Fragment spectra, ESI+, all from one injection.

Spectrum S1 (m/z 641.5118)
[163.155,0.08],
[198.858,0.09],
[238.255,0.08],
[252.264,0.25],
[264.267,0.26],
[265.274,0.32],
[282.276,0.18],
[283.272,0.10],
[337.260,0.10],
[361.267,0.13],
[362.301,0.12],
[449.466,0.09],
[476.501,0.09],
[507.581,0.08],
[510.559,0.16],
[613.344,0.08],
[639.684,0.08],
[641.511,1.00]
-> Fragments with one fitting formula: 163.155 C6H19N4O+. No formula scored well. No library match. Retention time: 12.2 min.

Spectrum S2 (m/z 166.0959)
[107.059,0.15] "C6H7N2+",
[108.064,0.06],
[109.074,0.07],
[110.067,0.05],
[120.081,0.05],
[121.083,0.07],
[122.067,0.04],
[122.102,0.07],
[123.087,0.04],
[124.087,1.00] "C6H10N3+",
[124.107,0.05],
[125.088,0.19],
[131.056,0.04],
[132.066,0.05],
[133.078,0.05],
[135.073,0.04],
[136.087,0.04] "C7H10N3+",
[146.080,0.06]
-> Likely formula C8H11N3O ([M+H]+, ion C8H12N3O+). A better scan would help confirm this. Estimated probability 0.80. Retention time: 11.7 min.

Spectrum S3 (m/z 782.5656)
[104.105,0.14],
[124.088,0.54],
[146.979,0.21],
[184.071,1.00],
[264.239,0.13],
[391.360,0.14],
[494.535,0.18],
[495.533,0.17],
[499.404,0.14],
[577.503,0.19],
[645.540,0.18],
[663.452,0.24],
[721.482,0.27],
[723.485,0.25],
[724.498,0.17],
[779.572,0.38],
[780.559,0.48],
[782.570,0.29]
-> Ion formula probably C44H81NO8P+. A better scan would help confirm this. Retention time: 11.7 min.

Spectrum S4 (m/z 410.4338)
[118.081,0.05],
[124.014,0.06],
[124.085,0.05],
[140.140,0.05],
[158.152,0.77] "C9H20NO+",
[159.155,0.12],
[172.166,0.13],
[173.095,0.04],
[187.191,0.04],
[204.118,0.06],
[210.218,0.04],
[236.167,0.04],
[240.266,0.05],
[254.136,0.04],
[257.260,0.05],
[295.149,0.05],
[377.122,0.05],
[410.432,1.00] "C27H56NO+ (precursor)"
-> Ion formula probably C27H56NO+. Estimated probability 0.53. Retention time: 11.9 min.

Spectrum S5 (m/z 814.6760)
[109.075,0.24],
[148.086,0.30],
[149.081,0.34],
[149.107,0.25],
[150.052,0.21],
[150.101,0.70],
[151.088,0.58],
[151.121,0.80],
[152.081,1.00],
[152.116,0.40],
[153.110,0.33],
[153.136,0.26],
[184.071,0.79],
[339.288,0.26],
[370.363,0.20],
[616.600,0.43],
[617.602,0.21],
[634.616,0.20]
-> Precursor loses C6H12O6 to 634.616. Fragments with one fitting formula: 148.086 C8H10N3+. No formula scored well. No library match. Retention time: 11.4 min.

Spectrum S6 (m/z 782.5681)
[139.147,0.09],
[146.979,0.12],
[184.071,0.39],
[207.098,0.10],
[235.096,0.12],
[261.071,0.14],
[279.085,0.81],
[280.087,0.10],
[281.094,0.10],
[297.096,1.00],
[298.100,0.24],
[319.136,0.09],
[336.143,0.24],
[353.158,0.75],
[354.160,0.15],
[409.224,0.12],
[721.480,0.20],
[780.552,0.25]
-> Ion formula probably C44H81NO8P+. A better scan would help confirm this. Retention time: 11.0 min.

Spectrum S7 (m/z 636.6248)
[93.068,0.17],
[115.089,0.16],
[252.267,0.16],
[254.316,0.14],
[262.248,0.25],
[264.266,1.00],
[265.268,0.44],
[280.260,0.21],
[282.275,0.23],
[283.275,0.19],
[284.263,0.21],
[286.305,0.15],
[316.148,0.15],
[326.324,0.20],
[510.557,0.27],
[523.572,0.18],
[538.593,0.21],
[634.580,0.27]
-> A weak lead: Cer 41:1;O2, C41H81NO3, [M+H]+. Much of the strong signal is not assigned to this ion. Retention time: 12.4 min.

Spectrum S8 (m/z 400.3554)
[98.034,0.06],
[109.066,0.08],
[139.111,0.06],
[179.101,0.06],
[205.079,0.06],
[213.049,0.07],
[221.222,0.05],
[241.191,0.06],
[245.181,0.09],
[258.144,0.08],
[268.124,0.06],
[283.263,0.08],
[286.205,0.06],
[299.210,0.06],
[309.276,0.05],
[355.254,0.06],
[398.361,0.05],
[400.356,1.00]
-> Ion formula probably C27H46NO+. A better scan would help confirm this. Retention time: 10.9 min.

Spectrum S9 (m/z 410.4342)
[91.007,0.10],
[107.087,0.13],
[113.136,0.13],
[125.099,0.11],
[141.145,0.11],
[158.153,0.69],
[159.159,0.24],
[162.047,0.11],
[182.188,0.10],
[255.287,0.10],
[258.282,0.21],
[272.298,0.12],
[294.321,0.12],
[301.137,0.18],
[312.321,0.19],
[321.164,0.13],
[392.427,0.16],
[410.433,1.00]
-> Ion formula probably C27H56NO+. Retention time: 11.2 min.

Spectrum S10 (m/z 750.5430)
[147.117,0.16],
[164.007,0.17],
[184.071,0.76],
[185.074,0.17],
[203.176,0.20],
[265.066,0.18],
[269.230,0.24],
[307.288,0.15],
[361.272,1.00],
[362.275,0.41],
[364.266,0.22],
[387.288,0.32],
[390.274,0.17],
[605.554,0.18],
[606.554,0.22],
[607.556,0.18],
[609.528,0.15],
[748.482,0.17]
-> Ion formula probably C43H77NO7P+. Retention time: 10.9 min.

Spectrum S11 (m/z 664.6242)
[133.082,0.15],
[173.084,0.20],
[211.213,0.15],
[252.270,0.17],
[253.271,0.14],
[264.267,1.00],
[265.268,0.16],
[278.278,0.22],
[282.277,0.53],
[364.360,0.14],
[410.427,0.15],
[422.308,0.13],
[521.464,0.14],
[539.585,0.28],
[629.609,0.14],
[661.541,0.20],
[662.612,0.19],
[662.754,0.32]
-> Ion formula probably C42H82NO4+. A better scan would help confirm this. Retention time: 11.9 min.

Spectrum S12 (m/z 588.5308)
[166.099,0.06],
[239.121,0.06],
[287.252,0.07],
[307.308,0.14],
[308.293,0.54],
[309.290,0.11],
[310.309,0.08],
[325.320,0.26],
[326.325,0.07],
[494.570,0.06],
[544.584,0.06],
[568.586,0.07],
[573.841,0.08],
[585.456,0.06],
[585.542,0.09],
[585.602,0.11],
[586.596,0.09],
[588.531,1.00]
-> Composition C36H71NNaO3+; not identified further. Another ion of the same compound would help confirm this. Retention time: 12.4 min.

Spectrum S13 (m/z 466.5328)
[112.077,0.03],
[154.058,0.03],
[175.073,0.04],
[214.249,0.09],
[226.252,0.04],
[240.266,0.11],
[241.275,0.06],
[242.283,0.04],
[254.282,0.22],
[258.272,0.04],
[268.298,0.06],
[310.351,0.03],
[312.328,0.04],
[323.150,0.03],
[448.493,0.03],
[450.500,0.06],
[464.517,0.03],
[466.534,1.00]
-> Ion formula probably C32H68N+. Retention time: 11.8 min.

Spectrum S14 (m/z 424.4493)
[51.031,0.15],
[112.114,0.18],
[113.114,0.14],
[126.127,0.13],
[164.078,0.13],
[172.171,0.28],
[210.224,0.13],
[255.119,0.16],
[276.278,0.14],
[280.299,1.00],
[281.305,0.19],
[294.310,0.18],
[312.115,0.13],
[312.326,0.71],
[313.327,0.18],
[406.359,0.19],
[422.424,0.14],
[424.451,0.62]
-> Ion formula probably C28H58NO+. Retention time: 11.2 min.

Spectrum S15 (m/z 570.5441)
[124.089,0.08],
[163.114,0.07],
[196.179,0.09],
[245.056,0.07],
[256.259,0.09],
[265.219,0.09],
[270.153,0.08],
[281.260,0.07],
[282.321,0.13],
[283.262,0.11] "C18H35O2+",
[300.284,0.07],
[311.293,1.00] "C20H39O2+",
[312.295,0.15],
[510.581,0.08],
[522.518,0.08],
[567.573,0.13],
[568.575,0.09],
[570.539,0.25] "C35H72NO4+ (precursor)"
-> Ion formula probably C35H72NO4+. A better scan would help confirm this. Estimated probability 0.72. Retention time: 11.9 min.

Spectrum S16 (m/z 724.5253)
[119.087,0.19],
[123.124,0.19],
[133.108,0.19],
[135.114,0.29],
[171.113,0.18],
[184.072,0.61] "C5H15NO4P+",
[279.266,0.35] "C19H35O+",
[337.272,0.24] "C21H37O3+",
[361.271,1.00] "C23H37O3+",
[362.276,0.34],
[364.272,0.30],
[365.262,0.20],
[466.531,0.26] "C32H68N+",
[583.507,0.20] "C39H67O3+",
[606.565,0.17],
[666.484,0.25] "C38H69NO6P+",
[721.537,0.20],
[722.660,0.30]
-> Ion formula probably C41H75NO7P+. Class: Glycerophospholipids. Estimated probability 0.81. Retention time: 11.0 min.

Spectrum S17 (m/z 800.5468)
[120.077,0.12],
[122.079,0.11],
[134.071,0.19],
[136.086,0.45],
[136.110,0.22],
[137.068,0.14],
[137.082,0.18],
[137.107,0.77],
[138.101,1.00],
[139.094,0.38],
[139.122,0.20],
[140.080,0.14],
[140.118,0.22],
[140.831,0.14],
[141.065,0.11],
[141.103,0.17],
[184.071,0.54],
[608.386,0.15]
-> Fragments with one fitting formula: 139.122 C8H15N2+, 137.107 C8H13N2+, 136.086 C7H10N3+. No formula scored well. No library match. Retention time: 11.4 min.

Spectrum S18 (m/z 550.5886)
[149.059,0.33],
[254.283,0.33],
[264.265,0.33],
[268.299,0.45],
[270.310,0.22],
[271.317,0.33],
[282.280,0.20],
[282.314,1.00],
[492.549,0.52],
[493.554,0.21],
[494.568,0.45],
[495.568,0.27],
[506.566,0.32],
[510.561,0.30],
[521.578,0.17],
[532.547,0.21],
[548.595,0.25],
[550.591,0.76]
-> Ion formula probably C37H76NO+. Retention time: 12.2 min.

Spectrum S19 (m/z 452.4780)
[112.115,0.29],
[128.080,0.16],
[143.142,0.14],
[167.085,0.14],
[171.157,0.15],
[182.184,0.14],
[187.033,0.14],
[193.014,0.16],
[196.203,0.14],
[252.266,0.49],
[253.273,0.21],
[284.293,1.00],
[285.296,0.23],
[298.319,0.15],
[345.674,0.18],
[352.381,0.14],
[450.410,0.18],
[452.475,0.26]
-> Tentative formulas, best first: C30H62NO+ 0.20. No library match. Retention time: 11.6 min.

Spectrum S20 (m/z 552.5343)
[250.260,0.12],
[252.267,0.14] "C17H34N+",
[254.284,0.10] "C17H36N+",
[264.267,1.00] "C18H34N+",
[265.270,0.14],
[268.294,0.09],
[278.282,0.11] "C19H36N+",
[282.275,0.26],
[282.313,0.25] "C19H40N+",
[283.277,0.10],
[283.315,0.09],
[296.293,0.07] "C19H38NO+",
[464.518,0.06] "C32H66N+",
[492.547,0.18],
[493.548,0.09],
[507.565,0.06],
[534.556,0.08],
[550.590,0.08]
-> Likely formula C35H69NO3 ([M+H]+, ion C35H70NO3+). Estimated probability 0.82. Retention time: 11.8 min.

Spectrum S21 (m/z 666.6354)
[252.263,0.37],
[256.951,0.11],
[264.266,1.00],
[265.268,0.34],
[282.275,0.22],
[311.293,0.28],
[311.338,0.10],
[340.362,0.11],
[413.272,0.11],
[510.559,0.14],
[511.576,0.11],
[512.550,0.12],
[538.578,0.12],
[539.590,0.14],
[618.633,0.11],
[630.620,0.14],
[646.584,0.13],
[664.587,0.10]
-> Probably Cer 42:1;O3, C42H83NO4, as [M+H]+. Retention time: 12.4 min.

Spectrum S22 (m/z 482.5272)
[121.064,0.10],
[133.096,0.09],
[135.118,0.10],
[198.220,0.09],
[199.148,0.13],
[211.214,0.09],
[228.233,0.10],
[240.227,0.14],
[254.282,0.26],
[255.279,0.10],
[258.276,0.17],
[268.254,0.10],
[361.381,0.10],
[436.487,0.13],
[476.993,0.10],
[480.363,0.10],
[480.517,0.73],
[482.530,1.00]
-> Composition C32H68NO+; not identified further. A better scan would help confirm this. Retention time: 11.0 min.

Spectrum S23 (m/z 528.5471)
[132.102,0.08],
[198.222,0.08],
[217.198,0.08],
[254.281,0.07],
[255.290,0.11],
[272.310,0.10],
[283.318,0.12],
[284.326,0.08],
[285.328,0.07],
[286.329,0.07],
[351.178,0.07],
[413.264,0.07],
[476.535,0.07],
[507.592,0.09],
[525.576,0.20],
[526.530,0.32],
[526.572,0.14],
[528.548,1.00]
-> Ion formula probably C35H71NNa+. Another ion of the same compound would help confirm this. Retention time: 11.9 min.

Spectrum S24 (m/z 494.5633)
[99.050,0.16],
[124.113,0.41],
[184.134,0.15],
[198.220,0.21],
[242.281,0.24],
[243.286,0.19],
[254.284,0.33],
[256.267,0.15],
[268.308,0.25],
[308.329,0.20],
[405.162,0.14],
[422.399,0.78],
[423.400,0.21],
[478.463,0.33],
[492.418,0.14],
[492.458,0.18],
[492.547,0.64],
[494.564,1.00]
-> Ion formula probably C34H72N+. Much of the strong signal is not assigned to this ion. Retention time: 10.8 min.

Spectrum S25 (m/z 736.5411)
[120.963,0.09],
[179.078,0.10],
[184.073,1.00] "C5H15NO4P+",
[185.074,0.15],
[205.077,0.09],
[227.202,0.13],
[259.203,0.09] "C18H27O+",
[283.261,0.10] "C18H35O2+",
[393.369,0.10] "C26H49O2+",
[453.336,0.09],
[499.418,0.10],
[577.534,0.11],
[592.577,0.15],
[607.390,0.14],
[663.451,0.11],
[664.485,0.12] "C35H71NO8P+",
[695.440,0.13],
[734.567,0.12]
-> A weak lead: PS O-33:0, C39H78NO9P, [M+H]+. A better scan would help confirm this. Estimated probability 0.54. Retention time: 11.4 min.

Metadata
Species: Homo sapiens
Mass spectrometer: maXis
Study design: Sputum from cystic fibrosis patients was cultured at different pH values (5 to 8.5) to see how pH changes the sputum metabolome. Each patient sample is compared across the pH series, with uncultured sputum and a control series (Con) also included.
Dose: pH 7
Clinical group: cystic fibrosis
Treatment: culture in medium at set pH
Material: cystic fibrosis sputum
Title: WinCF pH Experiment Dec 2015
MassIVE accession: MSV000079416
